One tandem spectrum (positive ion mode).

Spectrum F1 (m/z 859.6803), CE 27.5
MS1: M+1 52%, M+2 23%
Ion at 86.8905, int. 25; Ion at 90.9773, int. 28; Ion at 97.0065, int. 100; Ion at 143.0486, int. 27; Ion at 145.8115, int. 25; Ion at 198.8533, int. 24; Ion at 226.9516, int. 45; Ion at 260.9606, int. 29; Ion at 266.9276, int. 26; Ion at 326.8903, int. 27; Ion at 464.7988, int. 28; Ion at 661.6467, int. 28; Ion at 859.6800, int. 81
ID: The ion is C51H96KO7+. This ion alone may not settle the call. Much of the strong signal is not assigned to this ion. Observed at 951 s.

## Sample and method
Species: Homo sapiens
Acquired on: Thermo Q Exactive Orbitrap
Preparation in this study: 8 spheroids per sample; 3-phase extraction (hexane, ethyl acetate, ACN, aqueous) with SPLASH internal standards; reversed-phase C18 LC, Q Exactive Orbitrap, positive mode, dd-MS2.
This injection: time: day 19; treatment: adipogenic differentiation cocktail; extract: hexane phase; method: hexane phase; reversed phase C18; positive mode; strain: TERT-hWA; material: Adipocyte spheroids
Project: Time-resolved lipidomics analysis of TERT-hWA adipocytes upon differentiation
